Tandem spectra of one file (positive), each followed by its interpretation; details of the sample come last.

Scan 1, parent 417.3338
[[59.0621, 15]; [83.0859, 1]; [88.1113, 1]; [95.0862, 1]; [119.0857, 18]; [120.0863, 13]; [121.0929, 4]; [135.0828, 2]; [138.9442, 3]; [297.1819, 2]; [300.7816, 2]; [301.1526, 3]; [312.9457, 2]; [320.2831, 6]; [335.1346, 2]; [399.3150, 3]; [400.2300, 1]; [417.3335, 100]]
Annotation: Low-mass fragments fit 119.0857 C9H11+, 95.0862 C7H11+, 88.1113 C5H14N+, 83.0859 C6H11+. RT 53 s.

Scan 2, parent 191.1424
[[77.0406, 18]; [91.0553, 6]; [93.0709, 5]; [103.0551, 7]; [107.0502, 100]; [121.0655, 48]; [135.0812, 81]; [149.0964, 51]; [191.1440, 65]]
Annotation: Neutral losses: C3H6 to 149.0964. Ion formula C13H19O+; adduct and structure open. RT 43 s.

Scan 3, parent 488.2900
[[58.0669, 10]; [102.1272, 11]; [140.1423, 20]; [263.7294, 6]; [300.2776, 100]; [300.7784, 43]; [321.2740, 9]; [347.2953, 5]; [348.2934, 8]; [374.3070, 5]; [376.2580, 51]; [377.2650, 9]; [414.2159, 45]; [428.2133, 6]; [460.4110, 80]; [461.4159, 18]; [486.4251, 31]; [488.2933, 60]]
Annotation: Low-mass fragments fit 140.1423 C9H18N+, 102.1272 C6H16N+. RT 32 s.

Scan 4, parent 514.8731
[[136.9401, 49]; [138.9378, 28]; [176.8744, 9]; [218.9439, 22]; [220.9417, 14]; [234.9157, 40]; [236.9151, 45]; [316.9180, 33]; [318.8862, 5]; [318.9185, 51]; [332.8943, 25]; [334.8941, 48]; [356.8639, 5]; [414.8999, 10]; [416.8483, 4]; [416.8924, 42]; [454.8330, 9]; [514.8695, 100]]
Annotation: Likely inorganic or metal-containing ion. RT 27 s.

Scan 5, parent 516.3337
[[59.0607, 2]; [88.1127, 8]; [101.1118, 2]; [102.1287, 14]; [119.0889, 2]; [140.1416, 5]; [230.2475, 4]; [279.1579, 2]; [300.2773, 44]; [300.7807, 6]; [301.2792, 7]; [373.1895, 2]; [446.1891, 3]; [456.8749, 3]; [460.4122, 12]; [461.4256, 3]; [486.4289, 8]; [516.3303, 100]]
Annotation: Low-mass fragments fit 102.1287 C6H16N+, 88.1127 C5H14N+. RT 47 s.

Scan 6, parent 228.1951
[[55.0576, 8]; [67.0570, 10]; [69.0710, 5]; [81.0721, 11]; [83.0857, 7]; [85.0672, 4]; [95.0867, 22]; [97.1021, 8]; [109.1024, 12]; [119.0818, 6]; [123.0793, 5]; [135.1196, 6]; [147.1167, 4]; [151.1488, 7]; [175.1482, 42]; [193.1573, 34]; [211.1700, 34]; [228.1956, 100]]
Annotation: Neutral losses: H2O + NH3 to 193.1573. Fragments: 211.1700 C13H23O2+, 175.1482 C13H19+, 151.1488 C11H19+, 147.1167 C11H15+, 97.1021 C7H13+, 83.0857 C6H11+. Ion formula C13H26NO2+; adduct and structure open. RT 38 s.

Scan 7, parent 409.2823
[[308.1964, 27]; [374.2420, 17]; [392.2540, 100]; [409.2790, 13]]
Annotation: Assigned ions: 392.2540 C21H34N3O4+, 374.2420 C21H32N3O3+, 308.1964 C16H26N3O3+. Best ion formula, uncertain: C21H37N4O4+. RT 49 s.
Candidates for C21H33N3O4 [M+NH4]+, with the chance of each: CC(C)(C)C(=O)Nc1cc(NC(=O)C(C)(C)C)c(O)c(NC(=O)C(C)(C)C)c1 (in silico), p=0.17 | none of these, p=0.83

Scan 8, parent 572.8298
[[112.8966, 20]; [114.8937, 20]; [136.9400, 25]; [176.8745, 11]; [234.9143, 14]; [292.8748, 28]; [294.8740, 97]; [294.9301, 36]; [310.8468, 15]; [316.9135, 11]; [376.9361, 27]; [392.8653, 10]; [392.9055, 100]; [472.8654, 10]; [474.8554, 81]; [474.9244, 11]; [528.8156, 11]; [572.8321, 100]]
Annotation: Likely inorganic or metal-containing ion. RT 27 s.

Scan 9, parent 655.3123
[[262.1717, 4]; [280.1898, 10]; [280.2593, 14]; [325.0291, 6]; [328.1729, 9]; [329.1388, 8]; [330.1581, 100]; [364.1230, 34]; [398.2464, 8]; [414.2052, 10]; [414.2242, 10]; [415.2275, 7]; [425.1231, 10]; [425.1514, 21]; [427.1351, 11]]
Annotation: Formula candidates: C40H44N2NaO5+ 0.25. RT 32 s.

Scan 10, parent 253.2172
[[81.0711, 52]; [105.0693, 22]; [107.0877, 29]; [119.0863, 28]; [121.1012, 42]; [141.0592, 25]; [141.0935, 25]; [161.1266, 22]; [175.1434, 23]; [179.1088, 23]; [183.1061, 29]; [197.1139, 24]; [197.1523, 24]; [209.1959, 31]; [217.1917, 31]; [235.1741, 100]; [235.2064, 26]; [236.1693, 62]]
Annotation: Neutral losses: H2O to 235.2064. Low-mass fragments fit 121.1012 C9H13+. RT 49 s.

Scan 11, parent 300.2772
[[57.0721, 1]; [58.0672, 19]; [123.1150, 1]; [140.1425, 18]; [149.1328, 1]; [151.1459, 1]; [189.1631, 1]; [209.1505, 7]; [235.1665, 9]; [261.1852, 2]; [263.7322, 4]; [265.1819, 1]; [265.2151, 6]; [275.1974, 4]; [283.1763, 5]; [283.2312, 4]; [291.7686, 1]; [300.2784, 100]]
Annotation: Not annotated. RT 41 s.

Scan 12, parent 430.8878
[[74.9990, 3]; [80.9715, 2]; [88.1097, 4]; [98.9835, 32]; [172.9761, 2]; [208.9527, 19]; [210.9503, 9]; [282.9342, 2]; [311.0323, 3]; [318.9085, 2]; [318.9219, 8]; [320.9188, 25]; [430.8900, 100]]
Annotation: Likely inorganic or metal-containing ion. RT 53 s.

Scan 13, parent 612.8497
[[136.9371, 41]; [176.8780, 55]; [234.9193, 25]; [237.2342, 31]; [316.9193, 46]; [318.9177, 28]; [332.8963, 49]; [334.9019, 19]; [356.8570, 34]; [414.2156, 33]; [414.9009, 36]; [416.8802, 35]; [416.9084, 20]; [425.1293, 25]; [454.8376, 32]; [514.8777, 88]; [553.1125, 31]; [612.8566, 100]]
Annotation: Likely inorganic or metal-containing ion. RT 30 s.

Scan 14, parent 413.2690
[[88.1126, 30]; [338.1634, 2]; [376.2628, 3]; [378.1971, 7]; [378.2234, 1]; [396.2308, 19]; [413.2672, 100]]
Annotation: Low-mass fragments fit 88.1126 C5H14N+. Formula candidates: C27H33N4+ 0.33. RT 34 s.

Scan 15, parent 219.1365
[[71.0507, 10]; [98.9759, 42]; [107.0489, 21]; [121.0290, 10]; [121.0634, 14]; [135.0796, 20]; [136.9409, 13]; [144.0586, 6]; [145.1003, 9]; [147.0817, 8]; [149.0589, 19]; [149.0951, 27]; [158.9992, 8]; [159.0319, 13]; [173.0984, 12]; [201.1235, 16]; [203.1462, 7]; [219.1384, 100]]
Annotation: Ion formula C14H19O2+; adduct and structure open. A better scan would help confirm this. RT 46 s.

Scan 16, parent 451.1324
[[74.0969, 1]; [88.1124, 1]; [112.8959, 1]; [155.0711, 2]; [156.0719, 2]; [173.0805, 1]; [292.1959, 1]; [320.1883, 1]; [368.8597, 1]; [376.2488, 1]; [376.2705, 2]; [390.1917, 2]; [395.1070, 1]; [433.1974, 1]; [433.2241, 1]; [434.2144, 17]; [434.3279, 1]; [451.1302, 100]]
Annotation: Low-mass fragments fit 155.0711 C8H11O3+, 74.0969 C4H12N+. RT 32 s.

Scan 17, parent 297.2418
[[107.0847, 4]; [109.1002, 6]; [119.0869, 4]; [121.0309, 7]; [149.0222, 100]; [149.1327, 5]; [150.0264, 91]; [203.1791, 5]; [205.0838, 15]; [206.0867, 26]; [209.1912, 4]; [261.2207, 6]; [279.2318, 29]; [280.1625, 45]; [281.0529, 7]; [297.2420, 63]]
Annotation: Neutral losses: H2O to 279.2318. Best ion formula, uncertain: C18H33O3+. Another ion of the same compound would help confirm this. RT 49 s.

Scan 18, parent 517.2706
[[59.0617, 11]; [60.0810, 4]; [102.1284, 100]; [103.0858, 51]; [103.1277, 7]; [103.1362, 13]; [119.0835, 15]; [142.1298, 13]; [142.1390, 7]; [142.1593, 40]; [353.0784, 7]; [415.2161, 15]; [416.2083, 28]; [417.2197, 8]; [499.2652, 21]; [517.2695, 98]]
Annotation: Low-mass fragments fit 142.1593 C9H20N+, 103.0858 C4H11N2O+, 102.1284 C6H16N+. RT 40 s.

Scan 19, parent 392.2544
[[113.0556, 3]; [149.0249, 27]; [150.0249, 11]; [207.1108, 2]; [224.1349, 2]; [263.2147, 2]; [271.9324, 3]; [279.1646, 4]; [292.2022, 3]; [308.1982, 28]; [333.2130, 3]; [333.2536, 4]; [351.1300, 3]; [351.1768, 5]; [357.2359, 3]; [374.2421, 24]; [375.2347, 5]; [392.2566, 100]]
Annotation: Ion formula C21H34N3O4+; adduct and structure open. A better scan would help confirm this. RT 52 s.

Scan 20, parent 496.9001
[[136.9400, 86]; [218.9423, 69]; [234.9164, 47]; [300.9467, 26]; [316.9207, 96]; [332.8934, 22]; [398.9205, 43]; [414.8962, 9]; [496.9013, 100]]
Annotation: Likely inorganic or metal-containing ion. RT 27 s.

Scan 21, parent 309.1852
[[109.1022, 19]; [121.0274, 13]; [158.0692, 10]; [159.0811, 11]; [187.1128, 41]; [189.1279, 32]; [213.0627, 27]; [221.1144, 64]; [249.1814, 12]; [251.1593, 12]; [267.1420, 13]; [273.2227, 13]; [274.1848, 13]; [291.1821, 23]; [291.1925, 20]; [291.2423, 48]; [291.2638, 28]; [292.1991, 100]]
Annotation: No annotation. RT 54 s.

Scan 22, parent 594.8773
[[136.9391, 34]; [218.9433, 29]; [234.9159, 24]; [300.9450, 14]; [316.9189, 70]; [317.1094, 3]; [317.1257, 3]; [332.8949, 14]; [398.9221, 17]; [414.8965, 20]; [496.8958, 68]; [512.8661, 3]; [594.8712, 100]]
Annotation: Likely inorganic or metal-containing ion. RT 27 s.

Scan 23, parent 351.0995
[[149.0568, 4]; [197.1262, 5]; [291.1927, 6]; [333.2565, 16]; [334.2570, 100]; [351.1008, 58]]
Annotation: Best ion formula, uncertain: C19H20KO4+. Another ion of the same compound would help confirm this. RT 52 s.

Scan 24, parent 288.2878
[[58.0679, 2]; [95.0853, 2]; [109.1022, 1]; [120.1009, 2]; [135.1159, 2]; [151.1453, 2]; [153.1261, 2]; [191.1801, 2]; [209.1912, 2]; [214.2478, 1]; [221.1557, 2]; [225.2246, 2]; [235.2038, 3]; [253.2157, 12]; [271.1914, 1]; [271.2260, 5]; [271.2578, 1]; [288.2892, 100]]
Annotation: Low-mass fragments fit 120.1009 C5H14NO2+. RT 46 s.

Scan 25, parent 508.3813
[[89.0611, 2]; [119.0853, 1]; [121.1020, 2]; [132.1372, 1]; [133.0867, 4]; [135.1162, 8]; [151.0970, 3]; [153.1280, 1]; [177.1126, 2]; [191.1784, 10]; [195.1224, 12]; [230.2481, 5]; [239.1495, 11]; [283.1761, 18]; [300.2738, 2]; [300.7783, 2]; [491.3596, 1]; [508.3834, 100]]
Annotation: Low-mass fragments fit 153.1280 C10H17O+, 135.1162 C10H15+, 133.0867 C6H13O3+, 121.1020 C9H13+, 119.0853 C9H11+. Formula candidates: C26H54NO8+ 0.12. RT 45 s.

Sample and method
Source: Mus musculus
This injection: material: dorsal root ganglia; treatment: high-fat diet; strain: C57BL/6; time: 24 weeks of age
Project: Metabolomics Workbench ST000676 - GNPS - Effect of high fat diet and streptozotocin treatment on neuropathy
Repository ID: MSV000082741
